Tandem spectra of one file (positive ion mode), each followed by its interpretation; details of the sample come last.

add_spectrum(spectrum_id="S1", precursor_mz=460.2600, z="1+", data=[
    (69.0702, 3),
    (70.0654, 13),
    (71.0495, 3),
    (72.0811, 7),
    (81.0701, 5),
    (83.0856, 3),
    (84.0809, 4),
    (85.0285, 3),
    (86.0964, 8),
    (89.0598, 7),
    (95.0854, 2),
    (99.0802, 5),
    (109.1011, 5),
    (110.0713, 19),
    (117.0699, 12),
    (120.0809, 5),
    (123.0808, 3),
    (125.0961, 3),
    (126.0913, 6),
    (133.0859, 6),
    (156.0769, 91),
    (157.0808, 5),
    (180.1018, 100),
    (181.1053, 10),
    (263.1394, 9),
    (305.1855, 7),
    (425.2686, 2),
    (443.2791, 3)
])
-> Low-mass fragments fit 117.0699 C9H9+, 86.0964 C5H12N+, 70.0654 C4H8N+. Candidate ion formulas, none certain: C28H34N3O3+ 0.19. RT 2.5 min.

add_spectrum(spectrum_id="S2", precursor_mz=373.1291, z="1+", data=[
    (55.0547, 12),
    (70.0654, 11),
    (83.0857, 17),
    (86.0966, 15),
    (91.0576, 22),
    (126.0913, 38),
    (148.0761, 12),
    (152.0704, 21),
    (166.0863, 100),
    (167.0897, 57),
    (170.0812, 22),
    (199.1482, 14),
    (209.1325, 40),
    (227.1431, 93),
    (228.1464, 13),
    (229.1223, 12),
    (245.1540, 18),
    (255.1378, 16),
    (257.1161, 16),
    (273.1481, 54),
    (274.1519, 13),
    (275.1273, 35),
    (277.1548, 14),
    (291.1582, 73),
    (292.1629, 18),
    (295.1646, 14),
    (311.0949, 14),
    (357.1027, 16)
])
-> Low-mass fragments fit 86.0966 C5H12N+, 83.0857 C6H11+, 55.0547 C4H7+. RT 2.5 min.

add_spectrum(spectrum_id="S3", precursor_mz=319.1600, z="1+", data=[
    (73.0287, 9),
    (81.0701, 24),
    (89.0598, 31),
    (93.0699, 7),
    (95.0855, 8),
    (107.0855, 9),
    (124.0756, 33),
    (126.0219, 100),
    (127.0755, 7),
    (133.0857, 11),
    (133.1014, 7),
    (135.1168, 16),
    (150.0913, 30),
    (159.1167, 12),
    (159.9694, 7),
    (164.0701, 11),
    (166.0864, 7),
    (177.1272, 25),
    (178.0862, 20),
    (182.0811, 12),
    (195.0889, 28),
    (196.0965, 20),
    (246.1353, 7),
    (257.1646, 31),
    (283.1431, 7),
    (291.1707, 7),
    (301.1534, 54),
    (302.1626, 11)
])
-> Low-mass fragments fit 89.0598 C4H9O2+, 81.0701 C6H9+, 73.0287 C3H5O2+. RT 2.5 min.

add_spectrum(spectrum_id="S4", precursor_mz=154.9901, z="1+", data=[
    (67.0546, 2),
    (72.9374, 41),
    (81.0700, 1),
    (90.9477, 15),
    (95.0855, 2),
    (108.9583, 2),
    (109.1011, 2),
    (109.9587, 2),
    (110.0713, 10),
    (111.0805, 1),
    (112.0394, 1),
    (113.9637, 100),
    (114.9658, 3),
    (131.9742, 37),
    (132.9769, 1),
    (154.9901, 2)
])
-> Likely inorganic or metal-containing ion. (p = 0.80). RT 2.5 min.

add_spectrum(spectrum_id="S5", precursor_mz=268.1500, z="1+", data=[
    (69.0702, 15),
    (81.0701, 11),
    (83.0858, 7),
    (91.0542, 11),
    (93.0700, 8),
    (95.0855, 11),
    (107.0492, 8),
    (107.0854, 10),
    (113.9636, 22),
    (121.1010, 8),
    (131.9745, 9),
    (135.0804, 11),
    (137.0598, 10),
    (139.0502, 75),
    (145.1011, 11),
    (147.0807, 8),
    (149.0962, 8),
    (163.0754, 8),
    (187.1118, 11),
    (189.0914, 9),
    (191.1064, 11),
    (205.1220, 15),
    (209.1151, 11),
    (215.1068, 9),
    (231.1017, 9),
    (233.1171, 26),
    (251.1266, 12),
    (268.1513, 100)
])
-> Ion formula probably C12H23NNaO4+. Another ion of the same compound would help confirm this. RT 2.5 min.

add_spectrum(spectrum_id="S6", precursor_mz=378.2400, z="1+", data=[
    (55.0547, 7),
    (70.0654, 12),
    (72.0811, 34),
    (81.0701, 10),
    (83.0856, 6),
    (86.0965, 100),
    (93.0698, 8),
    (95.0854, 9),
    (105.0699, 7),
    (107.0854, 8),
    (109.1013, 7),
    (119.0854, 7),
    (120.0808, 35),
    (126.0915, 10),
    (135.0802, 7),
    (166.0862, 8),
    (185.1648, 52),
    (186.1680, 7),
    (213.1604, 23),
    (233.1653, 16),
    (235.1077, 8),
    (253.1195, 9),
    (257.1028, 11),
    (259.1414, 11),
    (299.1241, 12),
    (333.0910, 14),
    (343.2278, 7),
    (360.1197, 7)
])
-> Fragment formulas: 185.1648 C10H21N2O+, 120.0808 C8H10N+, 86.0965 C5H12N+, 72.0811 C4H10N+. [M+H]+ of C20H31N3O4; a weak lead is Val-Ile-Phe, CCC(C)C(NC(=O)C(N)C(C)C)C(=O)NC(Cc1ccccc1)C(=O)O or something close to it. Likely class: Polypeptides. (p = 0.51). RT 2.5 min.

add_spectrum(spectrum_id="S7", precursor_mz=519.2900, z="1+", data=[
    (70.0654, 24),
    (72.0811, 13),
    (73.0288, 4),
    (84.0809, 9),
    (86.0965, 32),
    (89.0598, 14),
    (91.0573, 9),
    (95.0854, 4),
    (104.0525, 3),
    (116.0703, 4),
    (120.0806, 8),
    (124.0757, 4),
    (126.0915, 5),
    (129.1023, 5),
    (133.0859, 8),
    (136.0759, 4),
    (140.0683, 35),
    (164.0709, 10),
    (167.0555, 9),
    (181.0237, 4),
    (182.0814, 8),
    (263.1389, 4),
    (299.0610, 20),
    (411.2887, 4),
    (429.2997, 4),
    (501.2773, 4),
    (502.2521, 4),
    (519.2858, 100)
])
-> Low-mass fragments fit 89.0598 C4H9O2+, 86.0965 C5H12N+, 70.0654 C4H8N+. RT 2.5 min.

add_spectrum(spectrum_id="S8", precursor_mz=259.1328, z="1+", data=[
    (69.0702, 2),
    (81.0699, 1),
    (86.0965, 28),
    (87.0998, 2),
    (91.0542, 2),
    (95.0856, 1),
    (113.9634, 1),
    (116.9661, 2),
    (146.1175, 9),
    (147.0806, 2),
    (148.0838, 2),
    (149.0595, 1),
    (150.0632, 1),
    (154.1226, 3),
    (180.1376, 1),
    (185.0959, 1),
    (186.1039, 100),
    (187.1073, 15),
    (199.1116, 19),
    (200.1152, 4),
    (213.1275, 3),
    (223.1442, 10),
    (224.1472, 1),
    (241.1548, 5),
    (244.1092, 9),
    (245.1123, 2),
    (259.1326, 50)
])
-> Losses from the precursor: C2H4O2 to 199.1116. Low-mass fragments fit 86.0965 C5H12N+. RT 2.6 min.

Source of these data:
Organism or sample type: Rattus norvegicus
MS platform: Q Exactive
Preparation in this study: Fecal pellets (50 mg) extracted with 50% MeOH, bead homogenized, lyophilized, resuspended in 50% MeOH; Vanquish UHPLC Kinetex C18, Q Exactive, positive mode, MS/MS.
Material: feces
Study: ONR RatStudy
